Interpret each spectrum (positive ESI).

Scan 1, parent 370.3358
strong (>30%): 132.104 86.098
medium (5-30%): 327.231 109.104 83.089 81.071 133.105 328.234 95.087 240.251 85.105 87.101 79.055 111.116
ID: Ion formula C22H44NO3+; adduct and structure open. A better scan would help confirm this. Much of the strong signal is not assigned to this ion. RT = 8.5 min

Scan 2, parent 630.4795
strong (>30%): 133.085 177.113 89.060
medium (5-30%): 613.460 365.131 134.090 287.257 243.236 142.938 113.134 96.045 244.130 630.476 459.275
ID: Tentative composition C31H68NO11+. (p = 0.58). RT = 6.9 min.
Peak assignments: 630.476 = precursor; 459.275 = C20H43O11+; 287.257 = C17H35O3+; 177.113 = C8H17O4+; 133.085 = C6H13O3+; 113.134 = C8H17+; 89.060 = C4H9O2+
Structure candidates for C31H64O11 [M+NH4]+, most likely first: CCCCCCCCCCCOCCOCCOCCOCCOCCOCCOCCOCCOCCOCCO: 0.15; CCCCCCOCCOCCOCCOCCOCCOCCOCCOCCOCCOCCOCCCCC: 0.05; CCCCCC(CCCCC)OCCOCCOCCOCCOCCOCCOCCOCCOCCOCCO: 0.05; none of these: 0.75

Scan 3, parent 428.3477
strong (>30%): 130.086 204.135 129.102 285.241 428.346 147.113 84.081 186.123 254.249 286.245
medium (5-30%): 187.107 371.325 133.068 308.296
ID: Ion C23H46N3O4+, likely [M+H]+ of C23H45N3O4; structure open. (p = 0.79). RT = 5.8 min.
Peak assignments: 428.346 = precursor; 371.325 = C21H43N2O3+ (loss of C2H3NO); 308.296 = C20H38NO+; 285.241 = C17H33O3+; 254.249 = C16H32NO+; 204.135 = C8H18N3O3+; 187.107 = C8H15N2O3+; 186.123 = C8H16N3O2+; 147.113 = C6H15N2O2+; 130.086 = C6H12NO2+; 129.102 = C6H13N2O+; 84.081 = C5H10N+
Structure candidates for C23H45N3O4 [M+H]+, most likely first: CCCCCCCCCCCCCC(=O)NC(C)C(=O)NC(CCCCN)C(=O)O: 0.21; CCCCCCCCCCCC(=O)NC(C(=O)NC(CCCCN)C(=O)O)C(C)C (in silico): 0.05; CC(C)CCCCCCCCCCCC(=O)NCC(=O)NC(CCCCN)C(=O)O (in silico): 0.03; none of these: 0.71

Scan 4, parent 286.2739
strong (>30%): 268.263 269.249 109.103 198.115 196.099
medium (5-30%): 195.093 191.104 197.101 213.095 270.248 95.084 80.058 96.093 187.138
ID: Ion formula C17H36NO2+; adduct and structure open. Much of the strong signal is not assigned to this ion. RT = 7.1 min

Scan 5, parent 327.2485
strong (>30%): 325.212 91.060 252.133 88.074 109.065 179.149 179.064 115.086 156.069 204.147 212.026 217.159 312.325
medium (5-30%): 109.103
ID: Small ions: 115.086 C5H11N2O+, 88.074 C4H10NO+. RT = 7.0 min

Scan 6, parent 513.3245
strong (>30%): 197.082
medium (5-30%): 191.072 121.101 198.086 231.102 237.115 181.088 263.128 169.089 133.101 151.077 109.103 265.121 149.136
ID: Small ions: 109.103 C8H13+. RT = 8.4 min

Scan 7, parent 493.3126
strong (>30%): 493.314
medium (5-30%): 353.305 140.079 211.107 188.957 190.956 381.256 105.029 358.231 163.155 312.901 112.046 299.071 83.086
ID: Small ions: 163.155 C6H19N4O+, 83.086 C6H11+. RT = 6.8 min

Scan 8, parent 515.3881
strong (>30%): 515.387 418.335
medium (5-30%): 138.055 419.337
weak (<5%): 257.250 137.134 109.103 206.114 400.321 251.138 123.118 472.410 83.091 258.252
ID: Small ions: 137.134 C10H17+, 123.118 C9H15+. Formula candidates: C28H55N2O4S+ 0.18. RT = 8.5 min

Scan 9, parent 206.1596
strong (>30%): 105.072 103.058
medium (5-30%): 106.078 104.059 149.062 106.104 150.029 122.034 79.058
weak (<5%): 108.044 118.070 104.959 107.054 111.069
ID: Formula candidates: C10H24NOS+ 0.16. RT = 8.8 min

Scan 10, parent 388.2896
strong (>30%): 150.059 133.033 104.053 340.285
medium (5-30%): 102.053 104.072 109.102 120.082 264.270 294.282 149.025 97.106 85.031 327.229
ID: Likely Met-C16:0, CCCCCCCCCCCCCCCC(=O)NC(CCSC)C(=O)O or a close isomer (C21H41NO3S, [M+H]+). (p = 0.75). RT = 8.2 min.
Peak assignments: 340.285 = C20H38NO3+ (loss of CH4S); 294.282 = C19H36NO+ (loss of C2H6O2S); 264.270 = C18H34N+; 150.059 = C5H12NO2S+; 149.025 = C5H9O3S+; 133.033 = C5H9O2S+; 120.082 = C8H10N+; 109.102 = C8H13+; 104.072 = C4H10NO2+; 104.053 = C4H10NS+
Structure candidates for C21H41NO3S [M+H]+, most likely first: Met-C16:0, CCCCCCCCCCCCCCCC(=O)NC(CCSC)C(=O)O: 0.43; none of these: 0.57

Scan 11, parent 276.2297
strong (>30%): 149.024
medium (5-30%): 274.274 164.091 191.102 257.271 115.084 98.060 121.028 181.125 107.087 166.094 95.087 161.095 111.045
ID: Tentative composition C16H31NNaO+. This ion alone may not settle the call. Much of the strong signal is not assigned to this ion. RT = 7.4 min

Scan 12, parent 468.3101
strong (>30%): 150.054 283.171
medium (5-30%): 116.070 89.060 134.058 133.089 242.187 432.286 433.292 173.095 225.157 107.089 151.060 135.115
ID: Mass differences fit 2 H2O to 432.286. Small ions: 116.070 C5H10NO2+, 89.060 C4H9O2+. RT = 7.3 min

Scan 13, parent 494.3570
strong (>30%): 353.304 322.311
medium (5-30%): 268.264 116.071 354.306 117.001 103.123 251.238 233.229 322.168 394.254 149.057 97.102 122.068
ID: Small ions: 116.071 C5H10NO2+, 103.123 C5H15N2+, 97.102 C7H13+. RT = 6.8 min

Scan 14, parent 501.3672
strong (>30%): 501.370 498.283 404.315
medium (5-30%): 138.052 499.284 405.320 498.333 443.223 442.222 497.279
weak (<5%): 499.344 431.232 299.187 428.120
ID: No confident match or formula. RT = 8.2 min

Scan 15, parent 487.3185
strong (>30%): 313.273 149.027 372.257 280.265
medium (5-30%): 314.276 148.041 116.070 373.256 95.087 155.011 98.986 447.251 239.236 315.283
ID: Small ions: 116.070 C5H10NO2+, 95.087 C7H11+. Formula candidates: C25H47N2O5S+ 0.16. RT = 6.7 min

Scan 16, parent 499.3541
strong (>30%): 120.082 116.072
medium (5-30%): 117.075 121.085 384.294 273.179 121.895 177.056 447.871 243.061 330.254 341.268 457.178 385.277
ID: Small ions: 116.072 C5H10NO2+. Formula candidates: C30H47N2O4+ 0.16. RT = 7.9 min

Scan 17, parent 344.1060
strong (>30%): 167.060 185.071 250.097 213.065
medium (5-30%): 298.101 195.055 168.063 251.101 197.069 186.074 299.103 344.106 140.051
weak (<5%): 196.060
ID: Mass differences fit CH2O2 to 298.101. Formula candidates: C13H18N3O8+ 0.14. RT = 5.5 min

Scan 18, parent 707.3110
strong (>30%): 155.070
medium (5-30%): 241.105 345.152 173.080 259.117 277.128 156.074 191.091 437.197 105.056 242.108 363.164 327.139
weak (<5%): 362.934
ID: Ion C32H51O17+, likely [M+H]+ of C32H50O17; structure open. A better scan would help confirm this. (p = 0.86). RT = 5.7 min.
Peak assignments: 363.164 = C16H27O9+; 327.139 = C23H19O2+; 277.128 = C12H21O7+; 259.117 = C12H19O6+; 241.105 = C12H17O5+; 191.091 = C8H15O5+; 173.080 = C8H13O4+; 155.070 = C8H11O3+; 105.056 = C4H9O3+
Structure candidates for C32H50O17 [M+H]+, most likely first: CC(O)CC(=O)OC(C)CC(=O)OC(C)CC(=O)OC(C)CC(=O)OC(C)CC(=O)OC(C)CC(=O)OC(C)CC(=O)OC(C)CC(=O)O (in silico): 0.17; CCC(O)C(=O)OC(CC)C(=O)OC(CC)C(=O)OC(CC)C(=O)OC(CC)C(=O)OC(CC)C(=O)OC(CC)C(=O)OC(CC)C(=O)O: 0.04; none of these: 0.79

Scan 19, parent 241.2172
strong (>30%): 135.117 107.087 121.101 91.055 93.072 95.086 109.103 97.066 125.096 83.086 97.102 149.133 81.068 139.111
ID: Ion C15H29O2+, likely [M+H]+ of C15H28O2; structure open. (p = 0.81). RT = 7.6 min.
Peak assignments: 139.111 = C9H15O+; 125.096 = C8H13O+; 121.101 = C9H13+; 109.103 = C8H13+; 107.087 = C8H11+; 97.102 = C7H13+; 97.066 = C6H9O+; 95.086 = C7H11+; 93.072 = C7H9+; 91.055 = C7H7+; 83.086 = C6H11+; 81.068 = C6H9+

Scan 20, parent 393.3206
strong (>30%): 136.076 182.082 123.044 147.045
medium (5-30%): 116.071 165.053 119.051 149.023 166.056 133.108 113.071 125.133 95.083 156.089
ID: Small ions: 125.133 C9H17+, 116.071 C5H10NO2+. RT = 7.0 min

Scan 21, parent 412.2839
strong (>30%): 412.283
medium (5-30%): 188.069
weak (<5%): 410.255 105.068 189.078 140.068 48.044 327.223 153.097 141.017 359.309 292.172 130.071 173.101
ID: [M+Na]+ of C24H39NO3; a weak lead is Phe-C15:0, CCCCCCCCCCCCCCC(=O)NC(Cc1ccccc1)C(=O)O or something close to it. Likely class: Carboxylic acids and derivatives. This ion alone may not settle the call. (p = 0.69). RT = 8.1 min.
Peak assignments: 412.283 = precursor; 140.068 = C5H11NNaO2+; 48.044 = CH6NO+

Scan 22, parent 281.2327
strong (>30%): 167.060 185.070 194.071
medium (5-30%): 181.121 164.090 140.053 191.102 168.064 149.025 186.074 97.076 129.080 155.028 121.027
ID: Unknown. RT = 6.8 min

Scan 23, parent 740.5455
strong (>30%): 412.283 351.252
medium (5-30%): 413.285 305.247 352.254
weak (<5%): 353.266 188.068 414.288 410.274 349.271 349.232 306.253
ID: Tentative composition C38H79NO10P+. This ion alone may not settle the call. (p = 0.53). RT = 8.1 min.
Peak assignments: 412.283 = C19H43NO6P+; 353.266 = C21H37O4+; 351.252 = C21H35O4+; 305.247 = C20H33O2+; 188.068 = C4H15NO5P+

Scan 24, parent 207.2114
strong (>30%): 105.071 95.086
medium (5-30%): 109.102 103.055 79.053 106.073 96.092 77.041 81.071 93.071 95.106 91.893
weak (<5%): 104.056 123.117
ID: Tentative composition C15H27+. This ion alone may not settle the call. RT = 8.2 min

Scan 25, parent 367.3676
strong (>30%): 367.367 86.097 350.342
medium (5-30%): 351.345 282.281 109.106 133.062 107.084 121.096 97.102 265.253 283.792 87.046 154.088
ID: Ion C23H47N2O+, likely [M+H]+ of C23H46N2O; structure open. RT = 6.7 min

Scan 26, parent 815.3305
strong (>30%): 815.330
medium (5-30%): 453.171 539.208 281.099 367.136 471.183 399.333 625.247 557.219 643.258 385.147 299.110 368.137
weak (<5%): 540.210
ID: [M+Na]+ of C36H56O19, probably CC(O)CC(=O)OC(C)CC(=O)OC(C)CC(=O)OC(C)CC(=O)OC(C)CC(=O)OC(C)CC(=O)OC(C)CC(=O)OC(C)CC(=O)OC(C)CC(=O)O. (p = 0.75). RT = 5.9 min.
Structure candidates for C36H56O19 [M+Na]+, most likely first: CC(O)CC(=O)OC(C)CC(=O)OC(C)CC(=O)OC(C)CC(=O)OC(C)CC(=O)OC(C)CC(=O)OC(C)CC(=O)OC(C)CC(=O)OC(C)CC(=O)O: 0.75; none of these: 0.25

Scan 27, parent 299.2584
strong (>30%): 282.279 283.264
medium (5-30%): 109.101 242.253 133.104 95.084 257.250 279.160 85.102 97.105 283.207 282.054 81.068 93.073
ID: Tentative composition C18H35O3+. A better scan would help confirm this. Much of the strong signal is not assigned to this ion. RT = 7.6 min

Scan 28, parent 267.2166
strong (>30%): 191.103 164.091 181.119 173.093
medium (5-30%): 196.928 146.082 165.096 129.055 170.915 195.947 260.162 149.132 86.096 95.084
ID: Small ions: 86.096 C5H12N+. RT = 6.1 min

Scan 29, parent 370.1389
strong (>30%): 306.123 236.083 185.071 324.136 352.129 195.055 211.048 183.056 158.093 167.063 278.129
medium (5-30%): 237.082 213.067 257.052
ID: Tentative composition C19H20N3O5+. (p = 0.51). RT = 5.4 min.
Peak assignments: 352.129 = C19H18N3O4+ (loss of H2O); 324.136 = C18H18N3O3+ (loss of CH2O2); 306.123 = C18H16N3O2+ (loss of CH2O2 + H2O); 278.129 = C17H16N3O+ (loss of C2H4O4); 236.083 = C14H10N3O+; 213.067 = C12H9N2O2+; 195.055 = C12H7N2O+; 185.071 = C11H9N2O+; 183.056 = C11H7N2O+; 158.093 = C6H12N3O2+

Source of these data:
Source given for the study: environmental samples
Mass spectrometer: maXis
Study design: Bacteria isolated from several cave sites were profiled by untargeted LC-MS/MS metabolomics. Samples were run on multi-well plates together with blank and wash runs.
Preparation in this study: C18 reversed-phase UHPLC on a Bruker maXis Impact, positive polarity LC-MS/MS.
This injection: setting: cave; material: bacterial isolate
Title: Cave Bacteria Metabolic Profiling
